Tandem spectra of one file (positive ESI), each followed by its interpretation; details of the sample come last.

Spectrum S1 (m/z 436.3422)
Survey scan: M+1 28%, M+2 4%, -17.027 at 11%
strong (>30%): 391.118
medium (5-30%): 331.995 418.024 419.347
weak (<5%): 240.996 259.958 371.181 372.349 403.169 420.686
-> Best ion formula, uncertain: C26H46NO4+. Some main peaks are unassigned, so the spectrum may be mixed. RT 46.1 min. Collision energy 35.

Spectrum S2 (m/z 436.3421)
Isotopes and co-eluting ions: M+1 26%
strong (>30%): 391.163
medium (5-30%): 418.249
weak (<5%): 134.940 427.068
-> Best ion formula, uncertain: C26H46NO4+. Some main peaks are unassigned, so the spectrum may be mixed. RT 47.1 min. Collision energy 35.

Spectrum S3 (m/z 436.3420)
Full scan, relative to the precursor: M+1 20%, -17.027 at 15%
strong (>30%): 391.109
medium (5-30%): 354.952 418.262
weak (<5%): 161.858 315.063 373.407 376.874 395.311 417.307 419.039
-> Best ion formula, uncertain: C26H46NO4+. Some main peaks are unassigned, so the spectrum may be mixed. RT 46.1 min. Collision energy 35.

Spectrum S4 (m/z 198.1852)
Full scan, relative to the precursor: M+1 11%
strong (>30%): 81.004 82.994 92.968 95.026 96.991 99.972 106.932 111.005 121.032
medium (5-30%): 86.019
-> Best ion formula, uncertain: C12H24NO+. Some main peaks are unassigned, so the spectrum may be mixed. RT 44.4 min. Collision energy 35.

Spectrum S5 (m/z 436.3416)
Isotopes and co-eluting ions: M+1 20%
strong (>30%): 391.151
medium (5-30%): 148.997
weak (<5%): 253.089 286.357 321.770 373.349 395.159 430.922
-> Best ion formula, uncertain: C26H46NO4+. Some main peaks are unassigned, so the spectrum may be mixed. RT 44.1 min. Collision energy 35.

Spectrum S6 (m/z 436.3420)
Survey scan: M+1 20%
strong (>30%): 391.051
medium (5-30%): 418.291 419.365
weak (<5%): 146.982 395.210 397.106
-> Best ion formula, uncertain: C26H46NO4+. Some main peaks are unassigned, so the spectrum may be mixed. RT 43.8 min. Collision energy 35.

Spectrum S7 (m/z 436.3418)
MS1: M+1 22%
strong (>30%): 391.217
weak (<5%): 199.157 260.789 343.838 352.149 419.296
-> Best ion formula, uncertain: C26H46NO4+. Some main peaks are unassigned, so the spectrum may be mixed. RT 45.1 min. Collision energy 35.

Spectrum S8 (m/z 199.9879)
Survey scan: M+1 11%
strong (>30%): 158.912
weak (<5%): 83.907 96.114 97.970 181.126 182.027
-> Likely inorganic or metal-containing ion. RT 45.1 min. Collision energy 35.

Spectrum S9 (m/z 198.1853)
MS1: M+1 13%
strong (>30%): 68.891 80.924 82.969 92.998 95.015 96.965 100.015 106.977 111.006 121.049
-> Best ion formula, uncertain: C12H24NO+. Some main peaks are unassigned, so the spectrum may be mixed. RT 45.9 min. Collision energy 35.

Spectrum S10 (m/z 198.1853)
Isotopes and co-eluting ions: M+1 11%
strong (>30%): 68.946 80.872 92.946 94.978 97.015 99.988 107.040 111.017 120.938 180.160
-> Best ion formula, uncertain: C12H24NO+. Some main peaks are unassigned, so the spectrum may be mixed. RT 46.4 min. Collision energy 35.

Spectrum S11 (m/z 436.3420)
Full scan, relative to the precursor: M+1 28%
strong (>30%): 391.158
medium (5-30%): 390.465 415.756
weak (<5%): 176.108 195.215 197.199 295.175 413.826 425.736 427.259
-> Best ion formula, uncertain: C26H46NO4+. Some main peaks are unassigned, so the spectrum may be mixed. RT 43.7 min. Collision energy 35.

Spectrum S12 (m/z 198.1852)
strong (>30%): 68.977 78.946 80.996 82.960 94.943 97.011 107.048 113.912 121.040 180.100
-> Best ion formula, uncertain: C12H24NO+. Some main peaks are unassigned, so the spectrum may be mixed. RT 44.8 min. Collision energy 35.

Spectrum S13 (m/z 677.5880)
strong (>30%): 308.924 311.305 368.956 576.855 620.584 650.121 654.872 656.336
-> Likely inorganic or metal-containing ion. The spectrum may be mixed. RT 45.2 min. Collision energy 35.

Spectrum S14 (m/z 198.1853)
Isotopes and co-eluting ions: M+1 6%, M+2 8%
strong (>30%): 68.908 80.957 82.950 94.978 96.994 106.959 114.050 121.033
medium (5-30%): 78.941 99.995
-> Best ion formula, uncertain: C12H24NO+. Some main peaks are unassigned, so the spectrum may be mixed. RT 44.3 min. Collision energy 35.

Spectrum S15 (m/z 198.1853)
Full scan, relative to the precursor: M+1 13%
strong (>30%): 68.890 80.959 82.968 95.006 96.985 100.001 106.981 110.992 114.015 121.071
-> Best ion formula, uncertain: C12H24NO+. Some main peaks are unassigned, so the spectrum may be mixed. RT 46.8 min. Collision energy 35.

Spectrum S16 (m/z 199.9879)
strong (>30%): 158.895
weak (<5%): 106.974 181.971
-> Likely inorganic or metal-containing ion. RT 47.0 min. Collision energy 35.

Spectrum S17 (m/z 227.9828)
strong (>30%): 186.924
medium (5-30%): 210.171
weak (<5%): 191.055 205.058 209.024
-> Likely inorganic or metal-containing ion. A better scan would help confirm this. RT 46.7 min. Collision energy 35.

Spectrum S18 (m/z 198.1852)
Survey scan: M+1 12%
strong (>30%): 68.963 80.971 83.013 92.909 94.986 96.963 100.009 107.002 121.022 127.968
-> Best ion formula, uncertain: C12H24NO+. Some main peaks are unassigned, so the spectrum may be mixed. RT 43.8 min. Collision energy 35.

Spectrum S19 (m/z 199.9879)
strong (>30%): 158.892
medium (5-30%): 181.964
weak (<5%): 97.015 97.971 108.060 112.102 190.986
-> Likely inorganic or metal-containing ion. RT 45.6 min. Collision energy 35.

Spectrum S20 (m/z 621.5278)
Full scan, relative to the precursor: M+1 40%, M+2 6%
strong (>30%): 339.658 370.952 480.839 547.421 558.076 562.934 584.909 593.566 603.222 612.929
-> Likely inorganic or metal-containing ion. RT 44.3 min. Collision energy 35.

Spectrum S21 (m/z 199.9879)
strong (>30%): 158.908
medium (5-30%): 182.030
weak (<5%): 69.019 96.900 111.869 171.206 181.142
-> Likely inorganic or metal-containing ion. RT 43.6 min. Collision energy 35.

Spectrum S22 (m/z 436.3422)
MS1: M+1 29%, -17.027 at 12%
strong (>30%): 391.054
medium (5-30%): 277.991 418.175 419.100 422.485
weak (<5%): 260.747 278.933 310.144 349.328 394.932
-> Best ion formula, uncertain: C26H46NO4+. Some main peaks are unassigned, so the spectrum may be mixed. RT 46.6 min. Collision energy 35.

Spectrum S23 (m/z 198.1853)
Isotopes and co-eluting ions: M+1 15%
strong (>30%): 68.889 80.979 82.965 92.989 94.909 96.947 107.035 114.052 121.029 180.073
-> Best ion formula, uncertain: C12H24NO+. Some main peaks are unassigned, so the spectrum may be mixed. RT 43.4 min. Collision energy 35.

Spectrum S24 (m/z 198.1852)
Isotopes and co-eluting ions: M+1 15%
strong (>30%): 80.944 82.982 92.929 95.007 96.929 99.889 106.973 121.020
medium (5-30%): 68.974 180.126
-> Best ion formula, uncertain: C12H24NO+. Some main peaks are unassigned, so the spectrum may be mixed. RT 44.9 min. Collision energy 35.

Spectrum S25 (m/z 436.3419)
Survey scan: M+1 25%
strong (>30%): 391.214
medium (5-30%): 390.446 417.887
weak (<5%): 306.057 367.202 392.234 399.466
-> Best ion formula, uncertain: C26H46NO4+. Some main peaks are unassigned, so the spectrum may be mixed. RT 44.3 min. Collision energy 35.

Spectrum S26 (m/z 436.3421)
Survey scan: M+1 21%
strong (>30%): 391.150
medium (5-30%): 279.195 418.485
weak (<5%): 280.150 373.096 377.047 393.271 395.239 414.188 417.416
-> Best ion formula, uncertain: C26H46NO4+. Some main peaks are unassigned, so the spectrum may be mixed. RT 45.2 min. Collision energy 35.

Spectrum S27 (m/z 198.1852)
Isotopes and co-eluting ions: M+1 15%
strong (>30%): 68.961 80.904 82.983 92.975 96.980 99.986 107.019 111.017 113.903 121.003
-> Best ion formula, uncertain: C12H24NO+. Some main peaks are unassigned, so the spectrum may be mixed. RT 45.4 min. Collision energy 35.

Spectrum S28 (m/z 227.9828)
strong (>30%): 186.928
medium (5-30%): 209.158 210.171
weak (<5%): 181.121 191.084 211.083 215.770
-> Likely inorganic or metal-containing ion. RT 46.6 min. Collision energy 35.

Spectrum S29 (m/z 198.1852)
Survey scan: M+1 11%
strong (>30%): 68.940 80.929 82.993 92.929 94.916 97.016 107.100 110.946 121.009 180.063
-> Best ion formula, uncertain: C12H24NO+. Some main peaks are unassigned, so the spectrum may be mixed. RT 43.9 min. Collision energy 35.

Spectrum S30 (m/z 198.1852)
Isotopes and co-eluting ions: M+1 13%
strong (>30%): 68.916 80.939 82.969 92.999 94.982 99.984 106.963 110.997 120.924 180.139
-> Best ion formula, uncertain: C12H24NO+. Some main peaks are unassigned, so the spectrum may be mixed. RT 43.3 min. Collision energy 35.

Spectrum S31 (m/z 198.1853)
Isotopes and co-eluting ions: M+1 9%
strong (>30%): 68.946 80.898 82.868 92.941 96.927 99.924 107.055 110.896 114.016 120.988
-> Best ion formula, uncertain: C12H24NO+. Some main peaks are unassigned, so the spectrum may be mixed. RT 46.7 min. Collision energy 35.

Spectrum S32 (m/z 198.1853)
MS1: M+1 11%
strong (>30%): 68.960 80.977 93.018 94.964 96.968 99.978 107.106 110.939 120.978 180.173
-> Best ion formula, uncertain: C12H24NO+. Some main peaks are unassigned, so the spectrum may be mixed. RT 46.3 min. Collision energy 35.

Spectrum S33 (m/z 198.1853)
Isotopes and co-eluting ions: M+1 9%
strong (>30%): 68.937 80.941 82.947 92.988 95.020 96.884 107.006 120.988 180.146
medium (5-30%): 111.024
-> Best ion formula, uncertain: C12H24NO+. Some main peaks are unassigned, so the spectrum may be mixed. RT 45.8 min. Collision energy 35.

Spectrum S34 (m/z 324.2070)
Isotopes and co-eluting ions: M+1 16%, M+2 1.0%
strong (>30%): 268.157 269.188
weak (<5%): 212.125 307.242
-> Candidate ion formulas, none certain: C20H26N3O+, score 0.89. Top candidate: [M+H]+ of C20H25N3O. RT 44.1 min. Collision energy 35.

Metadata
MS platform: LTQ-FT (Thermo Fisher Scientific)
Sample: blank injection
Data set: LC-MS analysis of parsley
Repository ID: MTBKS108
